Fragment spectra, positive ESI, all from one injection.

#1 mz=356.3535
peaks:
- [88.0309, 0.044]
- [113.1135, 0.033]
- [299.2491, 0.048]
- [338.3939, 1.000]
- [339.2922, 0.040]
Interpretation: Tentative composition C22H46NO2+. Some main peaks are unassigned, so the spectrum may be mixed. Observed at 14.7 min.

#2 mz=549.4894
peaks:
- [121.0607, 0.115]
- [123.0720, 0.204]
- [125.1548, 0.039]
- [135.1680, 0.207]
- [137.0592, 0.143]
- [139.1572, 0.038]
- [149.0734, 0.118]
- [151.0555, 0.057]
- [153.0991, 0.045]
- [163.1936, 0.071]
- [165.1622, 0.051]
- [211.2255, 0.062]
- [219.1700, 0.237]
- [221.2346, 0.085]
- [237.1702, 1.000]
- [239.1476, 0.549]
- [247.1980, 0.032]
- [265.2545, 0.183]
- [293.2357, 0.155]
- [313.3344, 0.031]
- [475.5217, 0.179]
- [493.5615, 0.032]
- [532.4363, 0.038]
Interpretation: The ion is C35H65O4+. This scan alone may not settle the call. Some main peaks are unassigned, so the spectrum may be mixed. Observed at 14.8 min.

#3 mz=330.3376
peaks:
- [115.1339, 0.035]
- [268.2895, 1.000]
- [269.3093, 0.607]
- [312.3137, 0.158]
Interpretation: Tentative composition C20H44NO2+. This scan alone may not settle the call. Some main peaks are unassigned, so the spectrum may be mixed. Observed at 14.5 min.

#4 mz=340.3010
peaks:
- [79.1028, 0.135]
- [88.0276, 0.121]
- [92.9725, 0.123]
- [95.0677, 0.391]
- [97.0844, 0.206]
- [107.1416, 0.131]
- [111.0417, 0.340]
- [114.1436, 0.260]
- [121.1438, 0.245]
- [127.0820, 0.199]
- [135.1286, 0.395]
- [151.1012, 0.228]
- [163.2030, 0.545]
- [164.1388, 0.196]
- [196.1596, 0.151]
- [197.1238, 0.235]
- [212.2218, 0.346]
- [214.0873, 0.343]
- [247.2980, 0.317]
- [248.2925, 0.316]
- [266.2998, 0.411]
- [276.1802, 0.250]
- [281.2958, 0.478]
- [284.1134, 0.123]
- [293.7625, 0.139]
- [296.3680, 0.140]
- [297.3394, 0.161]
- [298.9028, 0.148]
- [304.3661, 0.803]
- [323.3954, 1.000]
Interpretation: The ion is C24H38N+. This scan alone may not settle the call. Some main peaks are unassigned, so the spectrum may be mixed. Observed at 15.0 min.

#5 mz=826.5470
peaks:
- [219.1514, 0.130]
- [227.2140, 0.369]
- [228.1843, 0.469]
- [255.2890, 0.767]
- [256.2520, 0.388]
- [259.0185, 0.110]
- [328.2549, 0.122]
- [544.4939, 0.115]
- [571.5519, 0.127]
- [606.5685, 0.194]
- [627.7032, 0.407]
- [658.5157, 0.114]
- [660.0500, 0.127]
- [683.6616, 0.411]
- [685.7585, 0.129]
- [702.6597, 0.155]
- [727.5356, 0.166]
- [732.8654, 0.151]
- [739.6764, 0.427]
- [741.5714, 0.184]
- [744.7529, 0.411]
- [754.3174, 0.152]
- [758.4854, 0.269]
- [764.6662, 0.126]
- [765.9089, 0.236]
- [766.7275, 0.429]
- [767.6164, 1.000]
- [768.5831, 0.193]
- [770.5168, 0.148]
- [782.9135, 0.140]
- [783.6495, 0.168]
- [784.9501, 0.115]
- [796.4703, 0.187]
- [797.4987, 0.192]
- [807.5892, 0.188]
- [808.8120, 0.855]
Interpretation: Tentative composition C41H81NO13P+. Another ion of the same compound would help confirm this. Some main peaks are unassigned, so the spectrum may be mixed. Observed at 14.9 min.

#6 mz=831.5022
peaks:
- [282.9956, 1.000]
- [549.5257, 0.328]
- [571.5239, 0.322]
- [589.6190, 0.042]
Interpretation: Tentative composition C41H77NaO13P+. This scan alone may not settle the call. Observed at 14.7 min.

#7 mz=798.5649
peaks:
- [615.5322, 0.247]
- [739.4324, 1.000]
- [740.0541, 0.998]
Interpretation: Tentative composition C42H82NNaO9P+. This scan alone may not settle the call. Some main peaks are unassigned, so the spectrum may be mixed. Observed at 14.3 min.

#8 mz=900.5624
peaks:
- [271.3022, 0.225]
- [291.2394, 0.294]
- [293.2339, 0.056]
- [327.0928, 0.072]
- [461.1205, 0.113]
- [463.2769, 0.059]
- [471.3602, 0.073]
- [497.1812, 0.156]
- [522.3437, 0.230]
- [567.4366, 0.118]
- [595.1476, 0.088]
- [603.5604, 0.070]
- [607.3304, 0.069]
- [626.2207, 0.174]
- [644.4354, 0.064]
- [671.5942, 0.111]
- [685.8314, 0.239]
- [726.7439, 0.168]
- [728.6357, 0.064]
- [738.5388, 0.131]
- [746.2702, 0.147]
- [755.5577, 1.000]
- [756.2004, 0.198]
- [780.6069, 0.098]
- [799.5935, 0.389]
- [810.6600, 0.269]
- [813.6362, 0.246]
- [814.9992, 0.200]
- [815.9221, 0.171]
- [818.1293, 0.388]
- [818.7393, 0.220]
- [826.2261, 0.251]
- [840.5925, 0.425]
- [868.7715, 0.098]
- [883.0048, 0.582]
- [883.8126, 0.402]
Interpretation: Tentative composition C47H83NO13P+. Another ion of the same compound would help confirm this. Some main peaks are unassigned, so the spectrum may be mixed. Observed at 14.8 min.

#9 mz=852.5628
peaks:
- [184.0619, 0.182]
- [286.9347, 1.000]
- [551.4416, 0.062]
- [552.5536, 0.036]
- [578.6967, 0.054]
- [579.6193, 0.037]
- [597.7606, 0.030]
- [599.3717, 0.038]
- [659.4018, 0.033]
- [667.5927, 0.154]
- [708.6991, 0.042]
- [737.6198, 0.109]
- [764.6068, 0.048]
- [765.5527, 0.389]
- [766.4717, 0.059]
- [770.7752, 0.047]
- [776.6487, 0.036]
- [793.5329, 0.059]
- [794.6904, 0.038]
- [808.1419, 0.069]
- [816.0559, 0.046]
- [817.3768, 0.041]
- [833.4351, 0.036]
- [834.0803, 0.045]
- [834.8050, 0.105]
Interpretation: Tentative composition C43H83NO13P+. Another ion of the same compound would help confirm this. Some main peaks are unassigned, so the spectrum may be mixed. Observed at 15.0 min.

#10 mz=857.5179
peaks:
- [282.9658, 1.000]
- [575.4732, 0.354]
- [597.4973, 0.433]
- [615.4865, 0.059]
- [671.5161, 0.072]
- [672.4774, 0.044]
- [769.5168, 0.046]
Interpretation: Tentative composition C43H79NaO13P+. This scan alone may not settle the call. Observed at 15.1 min.

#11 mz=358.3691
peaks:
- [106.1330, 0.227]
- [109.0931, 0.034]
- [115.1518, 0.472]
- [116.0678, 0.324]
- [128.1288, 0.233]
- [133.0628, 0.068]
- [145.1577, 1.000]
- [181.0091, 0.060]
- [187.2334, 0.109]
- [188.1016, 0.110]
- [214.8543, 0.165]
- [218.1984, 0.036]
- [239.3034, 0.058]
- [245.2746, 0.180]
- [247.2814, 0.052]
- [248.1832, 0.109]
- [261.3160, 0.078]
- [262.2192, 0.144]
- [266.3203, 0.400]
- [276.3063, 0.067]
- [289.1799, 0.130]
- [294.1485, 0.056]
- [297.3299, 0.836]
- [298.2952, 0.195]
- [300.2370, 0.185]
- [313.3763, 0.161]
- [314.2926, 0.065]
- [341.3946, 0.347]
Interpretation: Tentative composition C22H48NO2+. Some main peaks are unassigned, so the spectrum may be mixed. Observed at 14.4 min.

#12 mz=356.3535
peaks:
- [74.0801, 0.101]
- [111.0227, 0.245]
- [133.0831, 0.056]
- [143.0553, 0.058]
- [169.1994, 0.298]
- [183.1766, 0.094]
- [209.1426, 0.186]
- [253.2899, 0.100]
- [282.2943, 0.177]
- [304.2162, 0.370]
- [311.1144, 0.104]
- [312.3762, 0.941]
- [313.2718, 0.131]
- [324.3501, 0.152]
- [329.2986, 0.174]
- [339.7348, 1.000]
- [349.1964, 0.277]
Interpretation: Tentative composition C22H46NO2+. Observed at 15.0 min.

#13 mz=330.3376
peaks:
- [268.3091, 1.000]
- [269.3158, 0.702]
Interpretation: Tentative composition C20H44NO2+. Some main peaks are unassigned, so the spectrum may be mixed. Observed at 14.8 min.

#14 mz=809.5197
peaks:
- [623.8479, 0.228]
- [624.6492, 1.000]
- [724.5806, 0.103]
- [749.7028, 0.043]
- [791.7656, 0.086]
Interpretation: Tentative composition C41H78O13P+. Another ion of the same compound would help confirm this. Some main peaks are unassigned, so the spectrum may be mixed. Observed at 14.8 min.

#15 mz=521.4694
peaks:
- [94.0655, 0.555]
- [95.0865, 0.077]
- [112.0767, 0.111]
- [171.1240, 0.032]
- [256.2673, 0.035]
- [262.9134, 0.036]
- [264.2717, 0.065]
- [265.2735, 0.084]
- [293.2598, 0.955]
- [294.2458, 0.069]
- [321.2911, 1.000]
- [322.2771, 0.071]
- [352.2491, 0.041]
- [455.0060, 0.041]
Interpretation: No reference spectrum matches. Ranked ion formulas (unconfirmed): C32H61N2O3+ (51% of fragment height). Low-mass fragments fit 94.0655 C6H8N+. Observed at 14.5 min.

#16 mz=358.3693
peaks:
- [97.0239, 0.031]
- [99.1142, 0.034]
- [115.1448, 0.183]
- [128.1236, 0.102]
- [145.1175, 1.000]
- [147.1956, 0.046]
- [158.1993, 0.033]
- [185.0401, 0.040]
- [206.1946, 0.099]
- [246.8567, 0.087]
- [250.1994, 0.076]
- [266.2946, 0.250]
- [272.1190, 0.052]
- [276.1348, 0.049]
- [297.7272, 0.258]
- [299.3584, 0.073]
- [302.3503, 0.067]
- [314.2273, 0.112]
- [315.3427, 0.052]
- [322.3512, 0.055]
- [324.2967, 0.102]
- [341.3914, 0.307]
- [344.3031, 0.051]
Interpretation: Tentative composition C22H48NO2+. This scan alone may not settle the call. Some main peaks are unassigned, so the spectrum may be mixed. Observed at 14.9 min.

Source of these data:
Sample origin: Homo sapiens
MS platform: LTQ Orbitrap Velos
Treatment: GFP plasmid
Strain: HEK293T
Time: 48 h
Material: cells
Study: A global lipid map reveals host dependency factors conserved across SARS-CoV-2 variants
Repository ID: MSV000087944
